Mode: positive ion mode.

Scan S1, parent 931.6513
469.3452|1;
468.3401|7;
467.3330|27;
466.3295|100 (C23H49NO6P+);
450.3330|1;
449.3226|3;
448.3190|13 (C23H47NO5P+);
425.3038|2;
423.2877|2;
392.2927|3;
313.3295|3;
312.3265|14 (C20H42NO+);
295.3196|4;
294.3159|19 (C20H40N+);
198.0527|1;
155.0103|3;
142.0265|1
Identity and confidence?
Best ion formula, uncertain: C46H97N2O12P2+. Eluted at 467 s.

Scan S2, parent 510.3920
510.3907|38 (C26H57NO6P+ precursor);
508.3764|44;
507.3290|9;
492.3785|1;
467.2472|2;
449.2410|5;
241.1039|2;
240.0997|14 (C8H19NO5P+);
185.0773|6;
184.0734|92 (C5H15NO4P+);
181.0264|16 (C5H10O5P+);
167.9799|6;
166.0631|9 (C5H13NO3P+);
125.0002|36 (C2H6O4P+);
124.9391|3;
105.1109|5;
104.1074|100 (C5H14NO+);
98.9844|2;
87.0999|1;
86.0971|18 (C5H12N+)
Annotation?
Ion C26H57NO6P+, likely [M+H]+ of C26H56NO6P; structure open. Likely class: Glycerophospholipids. Eluted at 470 s.

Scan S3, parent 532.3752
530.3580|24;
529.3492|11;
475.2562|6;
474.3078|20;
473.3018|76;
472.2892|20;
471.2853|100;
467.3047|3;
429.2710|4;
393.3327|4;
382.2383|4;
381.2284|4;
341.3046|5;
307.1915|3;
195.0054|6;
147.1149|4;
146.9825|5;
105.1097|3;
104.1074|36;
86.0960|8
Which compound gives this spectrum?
Ion formula C26H56NNaO6P+; adduct and structure open. Eluted at 473 s.

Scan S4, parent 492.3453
492.3441|12 (C25H51NO6P+ precursor);
490.3183|2;
489.3671|3;
489.3228|3;
475.3368|3;
474.3339|6 (C25H49NO5P+ (H2O lost));
471.3058|1;
447.2853|2;
419.3110|2;
418.3075|7 (C22H45NO4P+ (C3H6O2 lost));
355.3205|7 (C22H43O3+);
339.3459|6;
338.3429|29 (C22H44NO+);
324.3280|1;
322.3396|3;
321.3342|28;
320.3313|100 (C22H42N+);
184.0739|2;
155.0096|10;
142.0268|2;
135.1172|2;
123.1162|1;
109.1030|2;
98.9846|3;
95.0868|1;
84.0826|1;
81.0704|1;
69.0718|1
Which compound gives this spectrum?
Probably LPE O-20:2, C25H50NO6P, as [M+H]+. Eluted at 475 s.

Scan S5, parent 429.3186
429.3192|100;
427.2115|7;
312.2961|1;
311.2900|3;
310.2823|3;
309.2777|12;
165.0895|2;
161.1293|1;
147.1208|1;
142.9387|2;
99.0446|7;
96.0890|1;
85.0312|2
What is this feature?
Fragments with one fitting formula: 161.1293 C7H17N2O2+, 99.0446 C5H7O2+. Formula: undetermined. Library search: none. Eluted at 476 s.

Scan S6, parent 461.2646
461.2636|100 (C21H43NaO7P+ precursor);
459.3144|4;
459.2638|4;
443.2501|5;
415.2189|6;
353.2657|8 (C19H38NaO4+);
343.2234|4;
314.2780|7;
313.2748|34 (C19H37O3+);
312.3248|8;
294.3162|18;
223.0331|7;
205.0172|3;
197.0193|33 (C3H11NaO6P+);
176.9904|4;
155.0849|3;
155.0104|5;
148.9980|29 (C2H7NaO4P+);
140.9953|31;
131.0858|4 (C10H11+);
121.1018|4 (C9H13+);
117.0703|4 (C9H9+);
85.1018|4 (C6H13+);
69.0708|3 (C5H9+)
Best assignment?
Ion C21H43NaO7P+, likely [M+Na]+ of C21H43O7P; structure open. Likely class: Glycerophospholipids. Eluted at 478 s.
Candidates for C21H43O7P [M+Na]+, with the chance of each: CCCCCCCCCCCCCCCC(=O)OCC(O)COP(=O)(O)OCC (0.48) | CCCCCCCCCCCCCCCC(=O)OCC(O)COP(=O)(OC)OC (0.09) | CCCCCCCCCCCCCCCC(=O)OC(CO)COP(=O)(O)OCC (in silico) (0.03) | not listed (0.40)

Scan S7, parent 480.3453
480.3473|18 (C24H51NO6P+ precursor);
478.3228|7;
477.3185|23;
463.3373|5;
462.3334|6;
437.2024|12;
407.3081|4;
406.3062|10;
342.3114|8;
341.3062|37 (C21H41O3+);
340.2911|3;
339.2874|4;
327.3437|6;
326.3419|28 (C21H44NO+);
309.3347|23;
308.3313|100 (C21H42N+);
308.2846|3;
197.0214|19 (C5H10O6P+);
170.9790|7;
155.0103|11 (C3H8O5P+);
140.9957|13 (C2H6O5P+);
124.9355|3;
121.0999|3;
111.1157|3;
109.0995|3;
95.0863|3;
85.1009|3;
71.0854|4
Which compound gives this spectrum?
A weak lead: LPE O-19:1, C24H50NO6P, [M+H]+. Eluted at 480 s.

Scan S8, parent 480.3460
480.3457|11 (C24H51NO6P+ precursor);
478.3207|7;
477.3189|20;
462.3329|6;
437.2045|7;
407.3082|3;
406.3052|5;
342.3096|9;
341.3038|28;
339.2928|4;
337.2744|4 (C21H37O3+);
327.3445|6;
326.3416|23 (C21H44NO+);
310.3389|4;
309.3350|23;
308.3314|100 (C21H42N+);
218.9930|3;
197.0211|22 (C5H10O6P+);
170.9820|3;
155.0136|2;
140.9941|15 (C2H6O5P+);
137.1324|3;
122.9834|2;
109.1023|3;
98.0964|2;
95.0870|6;
85.1025|3;
81.0712|3
Annotation?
A weak lead: LPE O-19:1, C24H50NO6P, [M+H]+. Eluted at 480 s.

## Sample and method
Source: Homo sapiens
Acquired on: maXis
Preparation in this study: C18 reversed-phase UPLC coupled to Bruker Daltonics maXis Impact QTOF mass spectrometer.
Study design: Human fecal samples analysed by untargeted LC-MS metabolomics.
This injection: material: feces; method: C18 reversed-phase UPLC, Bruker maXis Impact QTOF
Project: ONR - Human- QTOF
Repository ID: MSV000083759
